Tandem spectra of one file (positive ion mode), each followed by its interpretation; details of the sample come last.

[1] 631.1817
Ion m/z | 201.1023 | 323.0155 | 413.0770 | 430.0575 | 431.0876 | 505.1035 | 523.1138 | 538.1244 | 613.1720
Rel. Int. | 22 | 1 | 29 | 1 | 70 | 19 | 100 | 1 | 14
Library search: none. Ranked ion formulas (unconfirmed): C22H35N2O19+ 0.53. If right, neutral C22H34N2O19, [M+H]+. If C22H35N2O19+: fragment formulas: 613.1720 C22H33N2O18+, 523.1138 C16H27O19+, 505.1035 C16H25O18+, 431.0876 C10H23O18+, 413.0770 C10H21O17+, 201.1023 C12H13N2O+. Neutral losses: H2O to 613.1720. Retention 55.1 min.

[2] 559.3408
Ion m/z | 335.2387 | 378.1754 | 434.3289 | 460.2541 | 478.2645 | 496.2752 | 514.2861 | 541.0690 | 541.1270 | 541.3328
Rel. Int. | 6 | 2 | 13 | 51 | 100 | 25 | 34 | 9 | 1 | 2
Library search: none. Ranked ion formulas (unconfirmed): C28H51N2O7S+ 0.09. Neutral losses: C2H7N to 514.2861. Retention 56.0 min.

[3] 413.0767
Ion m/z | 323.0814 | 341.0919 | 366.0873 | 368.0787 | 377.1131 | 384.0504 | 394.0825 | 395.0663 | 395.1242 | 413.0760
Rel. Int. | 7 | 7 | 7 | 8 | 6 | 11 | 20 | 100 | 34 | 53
Likely formula C23H12N2O6 ([M+H]+, ion C23H13N2O6+). Class: Isoindoles and derivatives. Retention 59.8 min.
Peaks: 323.0814 C21H11N2O2+ loss of C2H2O4; 341.0919 C21H13N2O3+ loss of C2O3; 413.0760 precursor

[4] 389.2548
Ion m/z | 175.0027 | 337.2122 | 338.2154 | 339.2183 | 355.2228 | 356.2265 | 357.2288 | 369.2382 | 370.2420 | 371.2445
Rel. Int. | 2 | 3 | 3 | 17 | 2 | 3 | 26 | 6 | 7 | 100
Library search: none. Ranked ion formulas (unconfirmed): C20H37O7+ 0.67; C21H33N4O3+ 0.24. If right, neutral C20H36O7, [M+H]+. If C20H37O7+: fragment formulas: 371.2445 C20H35O6+, 357.2288 C19H33O6+, 339.2183 C19H31O5+. Neutral losses: H2O to 371.2445, CH4O to 357.2288. Retention 53.8 min.

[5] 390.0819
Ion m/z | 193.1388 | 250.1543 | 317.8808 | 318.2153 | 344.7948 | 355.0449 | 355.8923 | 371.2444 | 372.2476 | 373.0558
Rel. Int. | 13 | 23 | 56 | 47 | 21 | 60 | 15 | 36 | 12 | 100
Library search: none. Formula: undetermined. Neutral losses: NH3 to 373.0558, H2O + NH3 to 355.0449. Retention 50.3 min.

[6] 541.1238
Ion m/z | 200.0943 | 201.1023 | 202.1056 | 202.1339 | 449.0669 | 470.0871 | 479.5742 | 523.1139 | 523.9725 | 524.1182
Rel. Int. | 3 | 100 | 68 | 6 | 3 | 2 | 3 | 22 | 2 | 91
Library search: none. Ranked ion formulas (unconfirmed): C21H25N4O11S+ 0.18. Neutral losses: H2O to 523.1139. Retention 52.5 min.

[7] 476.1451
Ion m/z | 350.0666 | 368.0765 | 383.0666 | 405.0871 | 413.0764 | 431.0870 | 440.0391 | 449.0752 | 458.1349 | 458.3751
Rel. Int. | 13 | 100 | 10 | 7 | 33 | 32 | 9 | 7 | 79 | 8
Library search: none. Ranked ion formulas (unconfirmed): C25H22N3O7+ 0.30. Neutral losses: H2O to 458.1349, C2H7N to 431.0870. Retention 58.8 min.

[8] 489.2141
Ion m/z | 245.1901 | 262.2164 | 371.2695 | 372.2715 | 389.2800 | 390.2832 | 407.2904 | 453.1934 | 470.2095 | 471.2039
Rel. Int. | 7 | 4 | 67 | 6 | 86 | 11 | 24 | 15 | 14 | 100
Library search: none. Formula: undetermined. Neutral losses: H2O to 471.2039, 2 H2O to 453.1934. Retention 59.1 min.

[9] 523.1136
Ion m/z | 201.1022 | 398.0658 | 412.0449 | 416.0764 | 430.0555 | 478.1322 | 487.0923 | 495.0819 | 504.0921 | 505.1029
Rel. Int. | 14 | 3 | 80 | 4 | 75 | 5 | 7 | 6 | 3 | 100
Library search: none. Ranked ion formulas (unconfirmed): C29H19N2O8+ 0.39. Neutral losses: H2O to 505.1029. Retention 54.2 min.

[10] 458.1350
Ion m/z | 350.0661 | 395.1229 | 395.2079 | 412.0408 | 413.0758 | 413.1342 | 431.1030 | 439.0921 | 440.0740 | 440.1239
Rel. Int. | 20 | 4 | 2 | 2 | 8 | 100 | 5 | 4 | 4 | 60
Ion formula probably C25H20N3O6+. This ion alone may not settle the call. Retention 57.8 min.
Peaks: 350.0661 C19H12NO6+; 413.0758 C23H13N2O6+ loss of C2H7N; 413.1342 C24H19N3O4+•; 440.1239 C25H18N3O5+ loss of H2O

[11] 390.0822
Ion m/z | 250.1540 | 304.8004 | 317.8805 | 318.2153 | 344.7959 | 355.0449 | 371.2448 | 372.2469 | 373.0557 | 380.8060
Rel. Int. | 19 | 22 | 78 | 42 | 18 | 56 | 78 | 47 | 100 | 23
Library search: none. Formula: undetermined. Neutral losses: NH3 to 373.0557, H2O + NH3 to 355.0449. Retention 51.3 min.

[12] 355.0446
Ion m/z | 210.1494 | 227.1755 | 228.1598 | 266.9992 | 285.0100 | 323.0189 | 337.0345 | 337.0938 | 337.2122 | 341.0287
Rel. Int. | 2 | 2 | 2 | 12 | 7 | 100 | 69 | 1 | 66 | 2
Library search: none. Formula: undetermined. Neutral losses: H2O to 337.0345, CH4O to 323.0189. Retention 53.2 min.

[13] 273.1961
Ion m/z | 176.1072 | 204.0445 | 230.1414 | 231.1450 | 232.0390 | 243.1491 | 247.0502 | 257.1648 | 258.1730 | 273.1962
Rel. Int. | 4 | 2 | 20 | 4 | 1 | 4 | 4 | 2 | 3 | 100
Likely formula C17H24N2O ([M+H]+, ion C17H25N2O+). Retention 59.0 min.
Peaks: 176.1072 C11H14NO+ loss of C6H11N; 230.1414 C14H18N2O+•; 243.1491 C15H19N2O+ loss of C2H6; 257.1648 C16H21N2O+ loss of CH4; 258.1730 C16H22N2O+•; 273.1962 precursor

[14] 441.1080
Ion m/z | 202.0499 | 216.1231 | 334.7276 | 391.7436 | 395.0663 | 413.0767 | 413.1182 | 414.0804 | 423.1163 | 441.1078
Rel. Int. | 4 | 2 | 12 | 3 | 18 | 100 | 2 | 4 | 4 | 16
Ion formula probably C25H17N2O6+. Retention 58.1 min.
Possible structures for C25H16N2O6 [M+H]+ (probability): CCOC(=O)c1ccc(N2C(=O)c3ccc(-c4nc5ccccc5c(=O)o4)cc3C2=O)cc1 (9%); CCOC(=O)c1cccc(N2C(=O)c3ccc(-c4nc5ccccc5c(=O)o4)cc3C2=O)c1 (in silico) (4%); other (87%)
Peaks: 413.0767 C23H13N2O6+ loss of C2H4; 441.1078 precursor

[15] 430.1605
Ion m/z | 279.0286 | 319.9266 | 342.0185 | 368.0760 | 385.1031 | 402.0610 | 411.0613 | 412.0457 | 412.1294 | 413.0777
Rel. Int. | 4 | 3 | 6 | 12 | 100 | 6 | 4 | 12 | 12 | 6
Ion formula probably C21H24N3O7+. Retention 51.5 min.
Possible structures for C21H23N3O7 [M+H]+ (probability): Amicycline, CN(C)C1C(=O)C(C(N)=O)=C(O)C2(O)C(=O)C3=C(O)c4c(ccc(N)c4O)CC3CC12 (21%); other (79%)
Peaks: 385.1031 C19H17N2O7+ loss of C2H7N; 412.1294 C21H20N2O7+•

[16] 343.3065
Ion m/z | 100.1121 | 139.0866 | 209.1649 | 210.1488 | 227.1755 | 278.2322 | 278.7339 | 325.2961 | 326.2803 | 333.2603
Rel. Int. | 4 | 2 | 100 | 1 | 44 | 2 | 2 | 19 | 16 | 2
Ion formula C18H39N4O2+; adduct and structure open. Some main peaks are unassigned, so the spectrum may be mixed. Retention 54.7 min.

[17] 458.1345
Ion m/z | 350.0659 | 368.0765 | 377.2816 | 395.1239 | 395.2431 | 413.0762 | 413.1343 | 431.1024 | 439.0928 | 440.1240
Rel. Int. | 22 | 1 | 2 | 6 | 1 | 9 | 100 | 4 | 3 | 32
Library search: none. Ranked ion formulas (unconfirmed): C25H20N3O6+ 0.61. If right, neutral C25H19N3O6, [M+H]+. If C25H20N3O6+: fragment formulas: 440.1240 C25H18N3O5+, 413.0762 C23H13N2O6+, 350.0659 C19H12NO6+. Neutral losses: H2O to 440.1240. Retention 60.5 min.

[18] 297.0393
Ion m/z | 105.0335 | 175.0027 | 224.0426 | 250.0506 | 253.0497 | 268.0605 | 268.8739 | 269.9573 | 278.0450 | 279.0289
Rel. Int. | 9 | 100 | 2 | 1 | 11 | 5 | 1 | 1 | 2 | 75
Likely formula C16H8O6 ([M+H]+, ion C16H9O6+). Retention 51.6 min.
Peaks: 253.0497 C15H9O4+ loss of CO2

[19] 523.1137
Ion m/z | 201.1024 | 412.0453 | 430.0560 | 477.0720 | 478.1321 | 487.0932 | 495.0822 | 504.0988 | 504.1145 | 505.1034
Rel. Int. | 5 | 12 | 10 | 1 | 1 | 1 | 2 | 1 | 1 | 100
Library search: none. Ranked ion formulas (unconfirmed): C29H19N2O8+ 0.73; C24H22F3N2O6S+ 0.13. If right, neutral C29H18N2O8, [M+H]+. If C29H19N2O8+: assigned ions: 505.1034 C29H17N2O7+, 430.0560 C23H12NO8+. Neutral losses: H2O to 505.1034. Retention 59.3 min.

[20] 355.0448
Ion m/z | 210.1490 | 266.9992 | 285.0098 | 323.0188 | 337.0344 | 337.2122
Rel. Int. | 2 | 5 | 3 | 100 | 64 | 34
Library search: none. Formula: undetermined. Neutral losses: H2O to 337.0344, CH4O to 323.0188. Retention 51.8 min.

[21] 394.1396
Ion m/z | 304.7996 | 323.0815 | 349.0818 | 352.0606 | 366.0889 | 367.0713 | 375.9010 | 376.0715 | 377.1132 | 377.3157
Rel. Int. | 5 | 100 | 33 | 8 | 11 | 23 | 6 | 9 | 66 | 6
Ion formula probably C21H20N3O5+. Retention 56.5 min.
Peaks: 323.0815 C21H11N2O2+ loss of H9NO3; 349.0818 C19H13N2O5+ loss of C2H7N; 377.1132 C21H17N2O5+ loss of NH3

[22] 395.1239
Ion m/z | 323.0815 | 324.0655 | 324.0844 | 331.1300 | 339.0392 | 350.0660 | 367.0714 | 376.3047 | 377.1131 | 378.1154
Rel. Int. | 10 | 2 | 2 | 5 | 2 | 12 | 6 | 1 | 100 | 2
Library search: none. Ranked ion formulas (unconfirmed): C21H19N2O6+ 0.62. If right, neutral C21H18N2O6, [M+H]+. If C21H19N2O6+: main product ions: 377.1131 C21H17N2O5+, 350.0660 C19H12NO6+, 323.0815 C21H11N2O2+. Neutral losses: H2O to 377.1131, C2H7N to 350.0660. Retention 60.9 min.

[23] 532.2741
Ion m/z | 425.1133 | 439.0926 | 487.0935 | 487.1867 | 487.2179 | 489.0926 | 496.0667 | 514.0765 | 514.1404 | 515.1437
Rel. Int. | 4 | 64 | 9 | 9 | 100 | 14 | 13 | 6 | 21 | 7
Ion formula probably C32H39ClN3O2+. Some main peaks are unassigned, so the spectrum may be mixed. Retention 59.1 min.

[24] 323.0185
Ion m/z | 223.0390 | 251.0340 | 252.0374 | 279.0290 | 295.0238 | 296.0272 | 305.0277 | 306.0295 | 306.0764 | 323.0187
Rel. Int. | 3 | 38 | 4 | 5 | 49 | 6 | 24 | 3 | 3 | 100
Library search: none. Formula: undetermined. Neutral losses: CO to 295.0238, CO2 to 279.0290. Retention 51.8 min.

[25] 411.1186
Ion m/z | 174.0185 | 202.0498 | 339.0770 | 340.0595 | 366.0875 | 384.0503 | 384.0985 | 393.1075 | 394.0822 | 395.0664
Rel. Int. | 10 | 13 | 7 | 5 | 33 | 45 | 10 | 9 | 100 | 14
Likely metal adduct ion. Retention 56.7 min.

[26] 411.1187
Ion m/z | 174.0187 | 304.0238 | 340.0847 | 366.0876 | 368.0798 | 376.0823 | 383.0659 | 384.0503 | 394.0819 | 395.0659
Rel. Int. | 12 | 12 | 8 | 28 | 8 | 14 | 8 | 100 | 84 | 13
Likely metal adduct ion. Retention 58.3 min.

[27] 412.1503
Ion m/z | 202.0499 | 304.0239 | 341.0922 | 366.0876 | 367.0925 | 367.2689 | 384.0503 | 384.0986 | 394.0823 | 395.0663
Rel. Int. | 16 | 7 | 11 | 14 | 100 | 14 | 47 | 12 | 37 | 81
Tentatively Amicycline, CN(C)C1C(=O)C(C(N)=O)=C(O)C2(O)C(=O)C3=C(O)c4c(ccc(N)c4O)CC3CC12 or a related isomer (C21H23N3O7, [M+H-H2O]+). Retention 56.4 min.

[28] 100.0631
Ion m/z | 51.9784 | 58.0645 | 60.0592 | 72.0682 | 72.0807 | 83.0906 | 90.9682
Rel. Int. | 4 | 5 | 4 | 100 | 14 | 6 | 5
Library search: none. Formula: undetermined. Neutral losses: CO to 72.0682. Retention 51.5 min.

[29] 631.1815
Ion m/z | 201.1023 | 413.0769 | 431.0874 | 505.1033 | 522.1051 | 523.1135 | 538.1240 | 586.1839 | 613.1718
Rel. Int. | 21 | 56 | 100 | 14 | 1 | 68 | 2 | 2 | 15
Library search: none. Ranked ion formulas (unconfirmed): C22H35N2O19+ 0.37. Neutral losses: H2O to 613.1718. Retention 52.0 min.

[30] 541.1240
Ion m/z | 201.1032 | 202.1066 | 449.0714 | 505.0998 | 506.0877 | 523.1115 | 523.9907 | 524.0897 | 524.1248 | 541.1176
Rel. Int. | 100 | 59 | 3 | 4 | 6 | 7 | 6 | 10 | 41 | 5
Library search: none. Ranked ion formulas (unconfirmed): C29H21N2O9+ 0.66. If right, neutral C29H20N2O9, [M+H]+. If C29H21N2O9+: peaks explained: 523.1115 C29H19N2O8+, 506.0877 C29H16NO8+. Retention 54.6 min.

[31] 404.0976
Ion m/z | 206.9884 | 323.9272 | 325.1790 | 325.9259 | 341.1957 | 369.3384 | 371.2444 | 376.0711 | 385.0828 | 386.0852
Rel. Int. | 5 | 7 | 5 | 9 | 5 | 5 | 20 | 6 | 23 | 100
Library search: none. Ranked ion formulas (unconfirmed): C19H18NO9+ 0.33. Retention 59.4 min.

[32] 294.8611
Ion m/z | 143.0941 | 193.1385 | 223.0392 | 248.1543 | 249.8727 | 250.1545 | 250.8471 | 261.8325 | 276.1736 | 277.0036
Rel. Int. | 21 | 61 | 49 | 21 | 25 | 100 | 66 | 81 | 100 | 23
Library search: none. Formula: undetermined. Retention 50.7 min.

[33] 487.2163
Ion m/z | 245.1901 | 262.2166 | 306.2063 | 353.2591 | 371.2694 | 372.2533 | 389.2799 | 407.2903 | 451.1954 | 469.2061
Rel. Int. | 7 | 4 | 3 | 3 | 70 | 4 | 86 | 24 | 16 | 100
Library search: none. Formula: undetermined. Neutral losses: H2O to 469.2061, 2 H2O to 451.1954. Retention 59.1 min.

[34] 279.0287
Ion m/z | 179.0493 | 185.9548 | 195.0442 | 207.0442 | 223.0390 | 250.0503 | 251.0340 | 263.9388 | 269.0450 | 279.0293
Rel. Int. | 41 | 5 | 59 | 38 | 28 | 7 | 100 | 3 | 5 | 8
Likely formula C16H6O5 ([M+H]+, ion C16H7O5+). Retention 50.8 min.
Possible structures for C16H6O5 [M+H]+ (probability): naphtho[3,2-e][2]benzofuran-1,3,6,11-tetrone, O=c1oc(=O)c2c1ccc1c(=O)c3ccccc3c(=O)c12 (5%); naphtho[2,3-f][2]benzofuran-1,3,5,10-tetrone, O=c1oc(=O)c2cc3c(=O)c4ccccc4c(=O)c3cc12 (5%); other (90%)
Peaks: 179.0493 C13H7O+ loss of C3O4; 195.0442 C13H7O2+ loss of C3O3; 279.0293 precursor

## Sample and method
Source given for the study: environmental samples
Instrument: LTQ Orbitrap Velos Pro
Treatment: DBNPA biocide
Microcosm type: biotic
Material: stream water
Time: day 21
Setting: Laurel stream
Health: hydraulic fracturing impacted
Project: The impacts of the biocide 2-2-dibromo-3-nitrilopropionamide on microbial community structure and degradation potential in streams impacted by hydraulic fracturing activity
